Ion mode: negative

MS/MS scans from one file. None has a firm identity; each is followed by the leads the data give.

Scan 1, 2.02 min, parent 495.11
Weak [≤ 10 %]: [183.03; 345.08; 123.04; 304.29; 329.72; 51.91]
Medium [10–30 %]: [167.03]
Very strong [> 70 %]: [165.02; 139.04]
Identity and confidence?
Likely formula C22H24O13 ([M-H]-, ion C22H23O13-).

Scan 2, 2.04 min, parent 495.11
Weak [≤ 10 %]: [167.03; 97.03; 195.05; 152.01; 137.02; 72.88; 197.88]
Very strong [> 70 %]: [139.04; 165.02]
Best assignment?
Likely formula C22H24O13 ([M-H]-, ion C22H23O13-).

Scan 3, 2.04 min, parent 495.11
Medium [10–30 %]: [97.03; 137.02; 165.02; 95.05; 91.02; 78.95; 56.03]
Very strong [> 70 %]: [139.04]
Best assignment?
Likely formula C22H24O13 ([M-H]-, ion C22H23O13-).

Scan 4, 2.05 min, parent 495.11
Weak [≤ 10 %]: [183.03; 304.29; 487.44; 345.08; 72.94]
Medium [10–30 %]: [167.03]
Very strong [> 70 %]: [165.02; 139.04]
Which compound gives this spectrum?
Likely formula C22H24O13 ([M-H]-, ion C22H23O13-).

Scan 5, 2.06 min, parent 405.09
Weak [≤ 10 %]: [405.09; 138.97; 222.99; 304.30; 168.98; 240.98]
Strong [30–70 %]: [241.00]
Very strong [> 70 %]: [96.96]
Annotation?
Likely formula C16H22O10S ([M-H]-, ion C16H21O10S-).

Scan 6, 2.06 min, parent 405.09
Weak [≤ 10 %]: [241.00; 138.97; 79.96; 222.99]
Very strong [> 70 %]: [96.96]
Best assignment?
Likely formula C16H22O10S ([M-H]-, ion C16H21O10S-).

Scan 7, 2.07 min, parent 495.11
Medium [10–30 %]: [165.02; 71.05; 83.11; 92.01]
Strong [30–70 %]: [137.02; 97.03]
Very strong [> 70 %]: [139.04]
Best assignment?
Likely formula C22H24O13 ([M-H]-, ion C22H23O13-).

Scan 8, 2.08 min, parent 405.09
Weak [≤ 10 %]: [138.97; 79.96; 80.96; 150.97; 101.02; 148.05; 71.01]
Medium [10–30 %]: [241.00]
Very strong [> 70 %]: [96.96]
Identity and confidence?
Likely formula C16H22O10S ([M-H]-, ion C16H21O10S-).

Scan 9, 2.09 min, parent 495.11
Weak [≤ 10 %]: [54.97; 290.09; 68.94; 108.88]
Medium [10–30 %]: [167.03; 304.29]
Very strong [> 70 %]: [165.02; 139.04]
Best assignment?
Likely formula C22H24O13 ([M-H]-, ion C22H23O13-).

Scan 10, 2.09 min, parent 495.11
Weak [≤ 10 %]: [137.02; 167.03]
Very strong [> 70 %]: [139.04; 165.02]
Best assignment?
Likely formula C22H24O13 ([M-H]-, ion C22H23O13-).

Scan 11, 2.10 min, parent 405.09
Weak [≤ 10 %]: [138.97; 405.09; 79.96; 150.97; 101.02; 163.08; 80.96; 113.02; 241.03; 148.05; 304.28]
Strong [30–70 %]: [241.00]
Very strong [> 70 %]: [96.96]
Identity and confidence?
Likely formula C16H22O10S ([M-H]-, ion C16H21O10S-).

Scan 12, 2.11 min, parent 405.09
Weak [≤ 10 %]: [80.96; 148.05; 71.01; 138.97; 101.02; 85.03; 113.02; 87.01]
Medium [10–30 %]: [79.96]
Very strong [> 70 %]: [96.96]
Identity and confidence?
Likely formula C16H22O10S ([M-H]-, ion C16H21O10S-).

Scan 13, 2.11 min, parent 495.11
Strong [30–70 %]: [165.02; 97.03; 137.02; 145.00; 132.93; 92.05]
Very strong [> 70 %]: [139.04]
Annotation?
Likely formula C22H24O13 ([M-H]-, ion C22H23O13-).

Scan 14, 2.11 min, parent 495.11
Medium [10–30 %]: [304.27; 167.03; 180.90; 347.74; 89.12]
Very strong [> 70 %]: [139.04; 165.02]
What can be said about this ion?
Likely formula C22H24O13 ([M-H]-, ion C22H23O13-).

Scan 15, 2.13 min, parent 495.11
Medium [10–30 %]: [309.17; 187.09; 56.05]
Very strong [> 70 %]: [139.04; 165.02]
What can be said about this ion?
The ion is C22H23O13-. This scan alone may not settle the call.

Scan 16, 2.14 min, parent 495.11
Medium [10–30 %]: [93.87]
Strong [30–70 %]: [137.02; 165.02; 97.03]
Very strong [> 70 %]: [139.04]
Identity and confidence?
The ion is C22H23O13-. This scan alone may not settle the call.

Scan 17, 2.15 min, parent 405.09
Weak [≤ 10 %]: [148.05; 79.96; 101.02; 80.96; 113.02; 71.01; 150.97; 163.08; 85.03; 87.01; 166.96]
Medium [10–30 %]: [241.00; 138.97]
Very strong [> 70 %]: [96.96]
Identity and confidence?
Likely formula C16H22O10S ([M-H]-, ion C16H21O10S-).

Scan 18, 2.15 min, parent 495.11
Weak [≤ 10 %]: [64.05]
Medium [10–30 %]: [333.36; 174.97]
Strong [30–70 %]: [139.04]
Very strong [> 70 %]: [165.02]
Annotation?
The ion is C22H23O13-. This scan alone may not settle the call.

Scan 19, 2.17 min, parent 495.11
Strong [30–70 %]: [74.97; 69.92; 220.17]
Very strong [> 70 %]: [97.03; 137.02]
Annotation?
The ion is C22H23O13-. This scan alone may not settle the call.

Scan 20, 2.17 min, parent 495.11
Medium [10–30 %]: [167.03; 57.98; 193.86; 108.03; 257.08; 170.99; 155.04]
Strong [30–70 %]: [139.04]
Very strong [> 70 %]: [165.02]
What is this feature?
Likely formula C22H24O13 ([M-H]-, ion C22H23O13-).

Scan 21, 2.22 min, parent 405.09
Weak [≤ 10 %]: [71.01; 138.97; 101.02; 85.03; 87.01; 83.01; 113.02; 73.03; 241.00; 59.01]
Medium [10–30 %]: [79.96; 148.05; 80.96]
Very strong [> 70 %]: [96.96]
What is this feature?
Likely formula C16H22O10S ([M-H]-, ion C16H21O10S-).

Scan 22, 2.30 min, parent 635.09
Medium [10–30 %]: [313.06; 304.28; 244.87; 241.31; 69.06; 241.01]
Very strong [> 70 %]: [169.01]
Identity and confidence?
Ion formula probably C27H23O18-.

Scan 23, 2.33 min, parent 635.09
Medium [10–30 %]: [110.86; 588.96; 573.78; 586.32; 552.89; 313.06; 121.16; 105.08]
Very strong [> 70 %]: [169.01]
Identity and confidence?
Likely formula C27H24O18 ([M-H]-, ion C27H23O18-).

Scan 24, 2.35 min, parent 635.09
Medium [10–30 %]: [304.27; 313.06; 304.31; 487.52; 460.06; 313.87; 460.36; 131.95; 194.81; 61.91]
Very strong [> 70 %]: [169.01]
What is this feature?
Ion formula probably C27H23O18-.

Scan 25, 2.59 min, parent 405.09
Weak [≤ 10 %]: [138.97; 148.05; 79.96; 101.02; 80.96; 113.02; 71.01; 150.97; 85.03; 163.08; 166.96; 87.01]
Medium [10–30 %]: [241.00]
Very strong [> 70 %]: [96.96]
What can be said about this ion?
Likely formula C16H22O10S ([M-H]-, ion C16H21O10S-).

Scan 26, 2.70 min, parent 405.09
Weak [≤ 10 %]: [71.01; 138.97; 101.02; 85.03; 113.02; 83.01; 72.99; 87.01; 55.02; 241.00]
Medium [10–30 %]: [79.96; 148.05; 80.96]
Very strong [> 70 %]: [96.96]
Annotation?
Likely formula C16H22O10S ([M-H]-, ion C16H21O10S-).

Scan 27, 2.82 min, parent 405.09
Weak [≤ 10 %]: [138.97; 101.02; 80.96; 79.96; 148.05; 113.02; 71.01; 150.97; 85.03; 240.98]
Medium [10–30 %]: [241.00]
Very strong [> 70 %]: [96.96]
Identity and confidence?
Likely formula C16H22O10S ([M-H]-, ion C16H21O10S-).

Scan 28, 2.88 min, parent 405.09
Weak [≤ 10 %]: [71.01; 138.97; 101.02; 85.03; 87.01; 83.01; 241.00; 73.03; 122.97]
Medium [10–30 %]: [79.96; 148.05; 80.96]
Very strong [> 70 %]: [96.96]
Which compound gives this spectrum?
Likely formula C16H22O10S ([M-H]-, ion C16H21O10S-).

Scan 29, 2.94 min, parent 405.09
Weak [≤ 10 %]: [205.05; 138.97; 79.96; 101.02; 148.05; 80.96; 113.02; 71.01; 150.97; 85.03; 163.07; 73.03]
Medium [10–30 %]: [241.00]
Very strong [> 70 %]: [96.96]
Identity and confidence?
Likely formula C16H22O10S ([M-H]-, ion C16H21O10S-).
